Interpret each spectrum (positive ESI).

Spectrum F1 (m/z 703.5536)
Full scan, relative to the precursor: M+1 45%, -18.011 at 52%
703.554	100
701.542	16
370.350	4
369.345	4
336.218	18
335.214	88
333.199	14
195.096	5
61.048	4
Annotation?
Likely formula C45H76O4 ([M+Na]+, ion C45H76NaO4+). (p = 0.72). Retention 1114 s. Collision energy 20.
Peak assignments: 703.554 C45H76NaO4+ (precursor) | 335.214 C18H32NaO4+ | 333.199 C18H30NaO4+

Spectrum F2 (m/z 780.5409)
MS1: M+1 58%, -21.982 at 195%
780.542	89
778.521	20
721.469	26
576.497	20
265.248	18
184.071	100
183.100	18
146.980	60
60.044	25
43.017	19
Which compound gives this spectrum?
Tentative composition C44H79NO8P+. This scan alone may not settle the call. (p = 0.74). Retention 1117 s. Collision energy 20.
Peak assignments: 780.542 C44H79NO8P+ (precursor) | 721.469 C41H70O8P+ (C3H9N lost) | 576.497 C36H66NO4+ | 184.071 C5H15NO4P+ | 183.100 C10H15O3+ | 60.044 C2H6NO+ | 43.017 C2H3O+

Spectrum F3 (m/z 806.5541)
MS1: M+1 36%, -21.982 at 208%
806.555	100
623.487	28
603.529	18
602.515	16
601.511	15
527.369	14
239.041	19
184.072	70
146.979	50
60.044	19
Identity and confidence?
Small ions: 60.044 C2H6NO+. Retention 1117 s. Collision energy 20.

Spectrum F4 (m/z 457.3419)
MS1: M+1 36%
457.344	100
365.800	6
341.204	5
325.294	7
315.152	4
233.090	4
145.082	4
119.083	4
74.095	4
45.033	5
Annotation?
Small ions: 74.095 C4H12N+, 45.033 C2H5O+. Retention 1114 s. Collision energy 20.

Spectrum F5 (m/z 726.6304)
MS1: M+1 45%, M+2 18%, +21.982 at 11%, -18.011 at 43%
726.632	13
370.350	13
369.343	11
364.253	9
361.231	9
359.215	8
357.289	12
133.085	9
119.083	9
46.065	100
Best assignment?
Small ions: 46.065 C2H8N+. Retention 1117 s. Collision energy 20.

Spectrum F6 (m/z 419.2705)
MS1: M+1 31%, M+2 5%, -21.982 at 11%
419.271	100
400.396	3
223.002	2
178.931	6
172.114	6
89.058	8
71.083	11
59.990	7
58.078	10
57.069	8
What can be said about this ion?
Small ions: 89.058 C4H9O2+, 57.069 C4H9+. Retention 1114 s. Collision energy 20.

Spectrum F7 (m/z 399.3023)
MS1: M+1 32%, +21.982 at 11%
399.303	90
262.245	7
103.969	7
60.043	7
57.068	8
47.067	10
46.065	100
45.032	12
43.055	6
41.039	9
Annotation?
Small ions: 60.043 C2H6NO+, 57.068 C4H9+, 46.065 C2H8N+, 45.032 C2H5O+, 43.055 C3H7+, 41.039 C3H5+. Retention 1119 s. Collision energy 20.

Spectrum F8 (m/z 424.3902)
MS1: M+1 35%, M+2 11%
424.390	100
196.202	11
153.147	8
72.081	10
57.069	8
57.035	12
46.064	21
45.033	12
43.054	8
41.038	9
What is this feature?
Small ions: 72.081 C4H10N+, 57.069 C4H9+, 46.064 C2H8N+, 45.033 C2H5O+, 43.054 C3H7+, 41.038 C3H5+. Retention 1115 s. Collision energy 20.

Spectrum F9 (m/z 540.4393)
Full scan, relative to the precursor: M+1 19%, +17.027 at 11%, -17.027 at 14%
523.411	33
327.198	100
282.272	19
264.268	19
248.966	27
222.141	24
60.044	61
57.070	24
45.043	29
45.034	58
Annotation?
Tentative composition C28H62NO8+. This scan alone may not settle the call. (p = 0.72). Retention 1119 s. Collision energy 20.
Peak assignments: 523.411 C28H59O8+ (NH3 lost) | 327.198 C14H31O8+ | 264.268 C18H34N+ | 57.070 C4H9+ | 45.034 C2H5O+

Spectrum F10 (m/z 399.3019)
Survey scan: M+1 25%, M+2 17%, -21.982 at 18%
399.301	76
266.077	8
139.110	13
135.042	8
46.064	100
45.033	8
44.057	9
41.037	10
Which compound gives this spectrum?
Small ions: 46.064 C2H8N+, 45.033 C2H5O+, 41.037 C3H5+. Retention 1119 s. Collision energy 20.

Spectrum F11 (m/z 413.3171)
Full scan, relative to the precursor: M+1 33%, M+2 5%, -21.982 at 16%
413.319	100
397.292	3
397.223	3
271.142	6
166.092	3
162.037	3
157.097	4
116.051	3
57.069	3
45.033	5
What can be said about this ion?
Small ions: 57.069 C4H9+, 45.033 C2H5O+. Retention 1114 s. Collision energy 20.

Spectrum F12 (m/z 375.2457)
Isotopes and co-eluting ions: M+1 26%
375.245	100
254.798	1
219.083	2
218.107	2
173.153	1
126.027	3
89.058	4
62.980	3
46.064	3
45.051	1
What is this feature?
Small ions: 89.058 C4H9O2+, 46.064 C2H8N+. Retention 1118 s. Collision energy 20.

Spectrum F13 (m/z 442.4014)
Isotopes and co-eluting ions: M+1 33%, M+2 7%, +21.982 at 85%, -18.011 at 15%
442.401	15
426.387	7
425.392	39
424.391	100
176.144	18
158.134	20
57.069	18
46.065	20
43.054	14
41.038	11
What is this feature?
Precursor loses H2O to 424.391. Small ions: 57.069 C4H9+, 46.065 C2H8N+, 43.054 C3H7+, 41.038 C3H5+. Ranked ion formulas (unconfirmed): C25H52N3O3+ (score 0.09, explains 67%). Retention 1115 s. Collision energy 20.

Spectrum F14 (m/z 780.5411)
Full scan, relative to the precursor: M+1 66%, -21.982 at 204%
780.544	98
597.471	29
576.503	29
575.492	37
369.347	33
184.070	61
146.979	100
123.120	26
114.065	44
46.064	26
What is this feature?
Tentative composition C42H80NNaO8P+. Another ion of the same compound would help confirm this. Retention 1118 s. Collision energy 20.

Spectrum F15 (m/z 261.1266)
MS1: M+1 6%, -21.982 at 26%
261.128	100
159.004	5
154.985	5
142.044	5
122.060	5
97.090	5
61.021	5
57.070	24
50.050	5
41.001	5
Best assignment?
Small ions: 57.070 C4H9+, 41.001 C2HO+. Retention 1114 s. Collision energy 20.

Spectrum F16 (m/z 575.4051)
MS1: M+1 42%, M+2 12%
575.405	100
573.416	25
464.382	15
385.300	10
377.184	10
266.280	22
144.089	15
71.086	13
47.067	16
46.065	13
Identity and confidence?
Small ions: 71.086 C5H11+, 46.065 C2H8N+. Retention 1115 s. Collision energy 20.

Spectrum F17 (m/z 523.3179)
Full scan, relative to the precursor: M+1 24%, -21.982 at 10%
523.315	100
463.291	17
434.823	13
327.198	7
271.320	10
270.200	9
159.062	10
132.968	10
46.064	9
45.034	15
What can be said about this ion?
Small ions: 46.064 C2H8N+, 45.034 C2H5O+. Retention 1119 s. Collision energy 20.

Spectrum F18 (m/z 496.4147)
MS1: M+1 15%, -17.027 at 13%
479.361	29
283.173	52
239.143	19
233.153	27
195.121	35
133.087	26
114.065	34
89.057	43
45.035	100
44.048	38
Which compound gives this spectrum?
Tentative composition C26H58NO7+. This scan alone may not settle the call. (p = 0.72). Retention 1115 s. Collision energy 20.
Peak assignments: 283.173 C12H27O7+ | 233.153 C15H21O2+ | 195.121 C8H19O5+ | 45.035 C2H5O+

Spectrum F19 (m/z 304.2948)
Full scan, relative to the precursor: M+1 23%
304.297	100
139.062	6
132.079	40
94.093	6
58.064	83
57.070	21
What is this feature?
The ion is C21H38N+. Class: Benzene and substituted derivatives. This scan alone may not settle the call. (p = 0.97). Retention 1118 s. Collision energy 20.
Peak assignments: 304.297 C21H38N+ (precursor) | 58.064 C3H8N+ | 57.070 C4H9+

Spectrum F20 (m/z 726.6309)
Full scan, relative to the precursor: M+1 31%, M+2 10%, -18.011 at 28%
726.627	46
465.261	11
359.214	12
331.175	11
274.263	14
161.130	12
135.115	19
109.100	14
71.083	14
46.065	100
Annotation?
Small ions: 46.065 C2H8N+. Retention 1117 s. Collision energy 20.

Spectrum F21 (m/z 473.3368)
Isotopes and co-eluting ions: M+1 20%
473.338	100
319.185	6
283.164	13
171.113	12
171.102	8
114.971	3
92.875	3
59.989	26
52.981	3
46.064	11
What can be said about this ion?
Small ions: 46.064 C2H8N+. Ranked ion formulas (unconfirmed): C25H49N2O4S+ (score 0.10, explains 54%). Retention 1119 s. Collision energy 20.

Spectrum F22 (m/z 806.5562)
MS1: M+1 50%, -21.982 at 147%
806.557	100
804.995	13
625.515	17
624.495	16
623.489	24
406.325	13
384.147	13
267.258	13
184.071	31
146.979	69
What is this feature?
Unknown. Retention 1114 s. Collision energy 20.

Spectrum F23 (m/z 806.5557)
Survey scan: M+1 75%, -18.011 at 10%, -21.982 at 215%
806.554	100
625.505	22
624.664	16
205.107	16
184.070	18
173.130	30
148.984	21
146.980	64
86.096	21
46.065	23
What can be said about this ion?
Tentatively the lipid PC O-36:5;O (C44H80NO8P, [M+Na]+). The selected precursor is its M+2 isotope peak. (p = 0.58). Retention 1116 s. Collision energy 20.

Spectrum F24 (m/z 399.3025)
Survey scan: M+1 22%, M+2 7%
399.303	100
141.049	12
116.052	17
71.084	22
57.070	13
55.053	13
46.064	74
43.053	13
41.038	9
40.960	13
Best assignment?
Small ions: 71.084 C5H11+, 57.070 C4H9+, 55.053 C4H7+, 46.064 C2H8N+, 43.053 C3H7+, 41.038 C3H5+. Ranked ion formulas (unconfirmed): C22H43N2O2S+ (score 0.08, explains 79%). Retention 1118 s. Collision energy 20.

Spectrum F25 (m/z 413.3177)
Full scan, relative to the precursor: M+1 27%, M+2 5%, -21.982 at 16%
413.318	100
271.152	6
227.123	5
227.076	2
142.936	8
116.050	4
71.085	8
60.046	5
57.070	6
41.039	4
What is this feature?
Small ions: 71.085 C5H11+, 57.070 C4H9+, 41.039 C3H5+. Retention 1113 s. Collision energy 20.

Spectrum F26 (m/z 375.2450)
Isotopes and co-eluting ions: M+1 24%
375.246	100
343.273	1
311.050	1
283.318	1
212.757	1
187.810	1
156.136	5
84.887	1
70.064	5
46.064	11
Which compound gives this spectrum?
Small ions: 70.064 C4H8N+, 46.064 C2H8N+. Ranked ion formulas (unconfirmed): C22H35N2OS+ (score 0.36, explains 67%); C18H35N2O6+ (score 0.13, explains 61%). Retention 1119 s. Collision energy 20.

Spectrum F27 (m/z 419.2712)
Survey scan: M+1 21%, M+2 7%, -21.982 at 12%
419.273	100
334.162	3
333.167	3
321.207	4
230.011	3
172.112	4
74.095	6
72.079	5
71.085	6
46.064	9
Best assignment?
Small ions: 74.095 C4H12N+, 72.079 C4H10N+, 71.085 C5H11+, 46.064 C2H8N+. Ranked ion formulas (unconfirmed): C20H39N2O7+ (score 0.11, explains 66%). Retention 1114 s. Collision energy 20.

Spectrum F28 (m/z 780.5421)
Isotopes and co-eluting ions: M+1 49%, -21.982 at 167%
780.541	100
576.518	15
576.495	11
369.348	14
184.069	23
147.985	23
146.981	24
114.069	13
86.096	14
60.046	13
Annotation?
Tentative composition C42H80NNaO8P+. (p = 0.69). Retention 1118 s. Collision energy 20.
Peak assignments: 780.541 C42H80NNaO8P+ (precursor) | 146.981 C2H5NaO4P+ | 86.096 C5H12N+

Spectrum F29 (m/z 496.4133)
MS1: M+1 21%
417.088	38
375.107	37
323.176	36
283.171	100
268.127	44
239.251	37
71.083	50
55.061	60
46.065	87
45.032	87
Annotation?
Tentative composition C26H58NO7+. This scan alone may not settle the call. Retention 1116 s. Collision energy 20.

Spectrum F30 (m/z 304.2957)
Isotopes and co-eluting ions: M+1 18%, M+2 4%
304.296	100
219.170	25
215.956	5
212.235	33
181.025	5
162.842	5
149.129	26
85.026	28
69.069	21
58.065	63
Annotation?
The ion is C21H38N+. This scan alone may not settle the call. (p = 0.93). Retention 1117 s. Collision energy 20.
Peak assignments: 304.296 C21H38N+ (precursor) | 212.235 C14H30N+ (C7H8 lost) | 69.069 C5H9+ | 58.065 C3H8N+

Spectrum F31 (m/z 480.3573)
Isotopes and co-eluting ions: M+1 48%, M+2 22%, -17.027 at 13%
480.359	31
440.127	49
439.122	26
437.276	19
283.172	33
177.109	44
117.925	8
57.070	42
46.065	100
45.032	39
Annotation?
Small ions: 57.070 C4H9+, 46.065 C2H8N+, 45.032 C2H5O+. Retention 1116 s. Collision energy 20.

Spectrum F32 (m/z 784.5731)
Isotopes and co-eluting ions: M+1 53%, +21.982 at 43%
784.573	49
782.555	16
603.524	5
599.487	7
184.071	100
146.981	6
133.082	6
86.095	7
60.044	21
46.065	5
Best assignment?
Tentative composition C44H83NO8P+. (p = 0.58). Retention 1114 s. Collision energy 20.
Peak assignments: 784.573 C44H83NO8P+ (precursor) | 184.071 C5H15NO4P+ | 86.095 C5H12N+ | 60.044 C2H6NO+ | 46.065 C2H8N+

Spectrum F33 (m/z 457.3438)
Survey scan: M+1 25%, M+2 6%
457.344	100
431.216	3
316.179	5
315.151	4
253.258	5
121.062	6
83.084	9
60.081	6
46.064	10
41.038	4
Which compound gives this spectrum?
Small ions: 83.084 C6H11+, 60.081 C3H10N+, 46.064 C2H8N+, 41.038 C3H5+. Ranked ion formulas (unconfirmed): C25H49N2O3S+ (score 0.13, explains 52%). Retention 1113 s. Collision energy 20.

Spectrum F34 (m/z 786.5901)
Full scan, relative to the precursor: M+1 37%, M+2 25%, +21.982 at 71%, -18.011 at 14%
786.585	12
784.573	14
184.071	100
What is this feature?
The ion is C44H85NO8P+. This scan alone may not settle the call. (p = 0.95). Retention 1117 s. Collision energy 20.
Peak assignments: 184.071 C5H15NO4P+

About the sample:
Organism: Homo sapiens
Acquired on: Bruker TIMS tof MS
Material: urine
Extract: FASP filtrate
Sample metadata: factor: Metabolite peak Area; chromatography: Reversed phase; Bruker Intensity Solo 1.8 C18-2 (2.1 × 100 mm 1.8 μm 90 Å); sample source: Urine
Dataset: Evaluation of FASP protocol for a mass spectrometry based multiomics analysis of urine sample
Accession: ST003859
